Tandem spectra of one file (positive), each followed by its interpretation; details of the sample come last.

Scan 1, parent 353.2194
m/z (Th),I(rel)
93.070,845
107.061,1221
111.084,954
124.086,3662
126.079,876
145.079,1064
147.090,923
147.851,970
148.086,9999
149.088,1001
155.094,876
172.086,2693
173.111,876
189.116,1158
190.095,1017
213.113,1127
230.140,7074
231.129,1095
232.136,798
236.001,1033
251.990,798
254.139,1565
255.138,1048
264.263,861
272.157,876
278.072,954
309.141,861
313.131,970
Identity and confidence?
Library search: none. Candidate ion formulas, none certain: C17H29N4O4+ (score 0.58, explains 65%). The first would be C17H28N4O4 as [M+H]+. Assuming C17H29N4O4+: fragments: 254.139 C13H20NO4+, 213.113 C11H17O4+, 172.086 C10H10N3+, 148.086 C8H10N3+, 124.086 C6H10N3+, 107.061 C6H7N2+, 93.070 C7H9+. Retention 13.2 min.

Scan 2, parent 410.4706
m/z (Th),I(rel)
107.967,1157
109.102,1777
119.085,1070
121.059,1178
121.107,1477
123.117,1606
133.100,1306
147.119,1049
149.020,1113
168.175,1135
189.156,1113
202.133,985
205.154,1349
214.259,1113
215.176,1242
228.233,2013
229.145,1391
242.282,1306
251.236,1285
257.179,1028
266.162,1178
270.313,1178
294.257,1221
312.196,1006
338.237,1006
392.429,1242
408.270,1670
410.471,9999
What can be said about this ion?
Ion formula probably C28H60N+. A better scan would help confirm this. Retention 12.7 min.

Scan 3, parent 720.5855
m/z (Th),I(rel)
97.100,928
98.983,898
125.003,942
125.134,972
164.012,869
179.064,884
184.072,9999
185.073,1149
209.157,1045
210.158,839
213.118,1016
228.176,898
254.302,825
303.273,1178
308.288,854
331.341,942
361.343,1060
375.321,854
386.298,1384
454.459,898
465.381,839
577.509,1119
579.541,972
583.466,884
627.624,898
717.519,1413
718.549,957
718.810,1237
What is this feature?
C40H83NO7P+; most likely C40H82NO7P as [M+H]+. No structure assigned. Likely class: Glycerophospholipids. A better scan would help confirm this. Estimated probability 0.85. Retention 12.9 min.
Annotated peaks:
  98.983 H4O4P+
  454.459 C29H60NO2+
  583.466 C31H68O7P+ (loss of C9H15N)
  627.624 C40H83O4+ (loss of NO3P)

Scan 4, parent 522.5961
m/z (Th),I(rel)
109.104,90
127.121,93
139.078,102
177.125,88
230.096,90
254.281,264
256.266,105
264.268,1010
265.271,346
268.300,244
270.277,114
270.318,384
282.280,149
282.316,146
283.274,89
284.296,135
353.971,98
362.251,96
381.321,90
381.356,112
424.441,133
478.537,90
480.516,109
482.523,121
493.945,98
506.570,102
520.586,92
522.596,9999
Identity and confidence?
Ion formula probably C36H76N+. Retention 12.9 min.

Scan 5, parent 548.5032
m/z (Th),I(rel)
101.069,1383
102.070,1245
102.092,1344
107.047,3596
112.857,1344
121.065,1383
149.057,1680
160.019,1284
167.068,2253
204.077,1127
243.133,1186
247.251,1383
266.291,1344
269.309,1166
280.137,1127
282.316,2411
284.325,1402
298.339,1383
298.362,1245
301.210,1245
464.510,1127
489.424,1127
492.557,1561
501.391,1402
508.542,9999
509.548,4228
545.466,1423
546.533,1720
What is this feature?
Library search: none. No formula scored well. Low-mass fragments fit 121.065 C8H9O+. Retention 12.7 min.

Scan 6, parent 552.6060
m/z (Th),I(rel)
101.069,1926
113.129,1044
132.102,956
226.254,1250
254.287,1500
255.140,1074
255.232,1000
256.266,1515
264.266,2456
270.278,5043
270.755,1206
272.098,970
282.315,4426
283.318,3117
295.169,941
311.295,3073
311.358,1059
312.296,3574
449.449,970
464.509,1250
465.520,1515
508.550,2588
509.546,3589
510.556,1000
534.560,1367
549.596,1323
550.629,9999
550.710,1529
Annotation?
Ion formula probably C37H78NO+. A better scan would help confirm this. Much of the strong signal is not assigned to this ion. Retention 12.4 min.

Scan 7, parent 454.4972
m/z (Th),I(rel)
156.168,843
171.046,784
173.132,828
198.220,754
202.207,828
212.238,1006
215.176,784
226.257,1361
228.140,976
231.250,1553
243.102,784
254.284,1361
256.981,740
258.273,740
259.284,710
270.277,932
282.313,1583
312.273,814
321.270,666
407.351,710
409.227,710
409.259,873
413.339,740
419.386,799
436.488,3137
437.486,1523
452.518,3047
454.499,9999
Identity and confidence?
Ion formula probably C30H64NO+. Retention 12.7 min.

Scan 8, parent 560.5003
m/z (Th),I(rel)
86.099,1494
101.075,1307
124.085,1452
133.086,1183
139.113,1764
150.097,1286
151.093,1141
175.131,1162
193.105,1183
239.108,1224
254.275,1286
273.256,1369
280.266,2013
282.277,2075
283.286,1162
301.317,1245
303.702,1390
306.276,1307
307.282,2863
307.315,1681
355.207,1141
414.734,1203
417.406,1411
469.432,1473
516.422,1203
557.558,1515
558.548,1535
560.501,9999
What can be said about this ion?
Composition C34H67NNaO3+; not identified further. This ion alone may not settle the call. Retention 12.9 min.

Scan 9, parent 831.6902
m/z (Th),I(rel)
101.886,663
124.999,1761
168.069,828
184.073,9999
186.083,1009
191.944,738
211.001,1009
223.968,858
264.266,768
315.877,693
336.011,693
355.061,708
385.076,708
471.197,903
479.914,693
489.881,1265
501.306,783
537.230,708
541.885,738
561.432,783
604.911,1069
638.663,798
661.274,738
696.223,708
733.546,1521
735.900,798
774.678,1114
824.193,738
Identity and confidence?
Ion formula probably C47H96N2O7P+. A better scan would help confirm this. Estimated probability 0.72. Retention 13.5 min.
Annotated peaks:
  211.001 C5H8O7P+
  638.663 C45H84N+ (loss of C2H12NO7P)

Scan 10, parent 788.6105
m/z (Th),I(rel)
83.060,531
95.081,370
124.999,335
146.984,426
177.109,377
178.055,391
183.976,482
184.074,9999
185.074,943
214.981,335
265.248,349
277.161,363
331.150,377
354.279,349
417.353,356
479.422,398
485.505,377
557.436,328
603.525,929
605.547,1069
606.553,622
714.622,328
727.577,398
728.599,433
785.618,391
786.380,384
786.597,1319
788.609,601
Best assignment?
C44H87NO8P+; most likely C44H86NO8P as [M+H]+. No structure assigned. A better scan would help confirm this. Estimated probability 0.73. Retention 12.8 min.
Annotated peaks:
  146.984 C4H4O4P+
  605.547 C39H73O4+ (loss of C5H14NO4P)
  788.609 C44H87NO8P+ (precursor)

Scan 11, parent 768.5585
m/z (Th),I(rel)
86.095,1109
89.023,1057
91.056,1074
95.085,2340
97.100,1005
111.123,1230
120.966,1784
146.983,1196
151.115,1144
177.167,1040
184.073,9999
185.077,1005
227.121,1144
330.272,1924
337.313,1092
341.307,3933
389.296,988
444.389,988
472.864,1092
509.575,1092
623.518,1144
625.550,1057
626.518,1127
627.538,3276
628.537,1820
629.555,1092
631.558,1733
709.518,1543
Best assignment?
Ion formula probably C43H79NO8P+. Likely class: Glycerophospholipids. Estimated probability 0.60. Retention 13.0 min.
Annotated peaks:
  89.023 C3H5O3+
  95.085 C7H11+
  146.983 C4H4O4P+
  341.307 C24H39N+•
  709.518 C41H74O7P+ (loss of C2H5NO)

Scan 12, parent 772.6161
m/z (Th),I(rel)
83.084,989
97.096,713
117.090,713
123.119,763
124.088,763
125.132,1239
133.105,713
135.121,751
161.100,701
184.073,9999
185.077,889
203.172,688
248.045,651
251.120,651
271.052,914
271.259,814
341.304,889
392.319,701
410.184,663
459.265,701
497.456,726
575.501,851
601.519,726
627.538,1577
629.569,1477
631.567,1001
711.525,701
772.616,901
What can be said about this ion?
Tentatively the lipid PC O-36:2 (C44H86NO7P, [M+H]+). A better scan would help confirm this. Estimated probability 0.62. Retention 12.6 min.
Annotated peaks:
  125.132 C9H17+
  341.304 C21H41O3+
  497.456 C31H61O4+
  575.501 C37H67O4+ (loss of C7H20NO3P)
  627.538 C41H71O4+ (loss of C3H16NO3P)
  631.567 C41H75O4+ (loss of C3H12NO3P)
  772.616 C44H87NO7P+ (precursor)

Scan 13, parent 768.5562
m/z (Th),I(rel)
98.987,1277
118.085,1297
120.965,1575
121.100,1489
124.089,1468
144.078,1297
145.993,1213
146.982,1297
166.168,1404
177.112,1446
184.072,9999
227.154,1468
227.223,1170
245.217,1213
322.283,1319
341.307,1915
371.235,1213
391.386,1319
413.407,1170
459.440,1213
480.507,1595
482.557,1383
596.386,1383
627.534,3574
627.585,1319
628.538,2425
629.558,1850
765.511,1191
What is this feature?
Ion formula probably C43H79NO8P+. Likely class: Glycerophospholipids. Estimated probability 0.75. Retention 12.6 min.
Annotated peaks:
  121.100 C9H13+
  341.307 C24H39N+•
  459.440 C28H59O4+
  596.386 C33H57O7P+•
  627.534 C41H71O4+ (loss of C2H8NO4P)

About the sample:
Species named by the depositors: Pseudomonas aeruginosa group
Acquired on: maXis
This injection: setting: pH 7; health: cystic fibrosis; material: sputum culture in artificial CF medium
Dataset: WinCF pH Experiments
Accession: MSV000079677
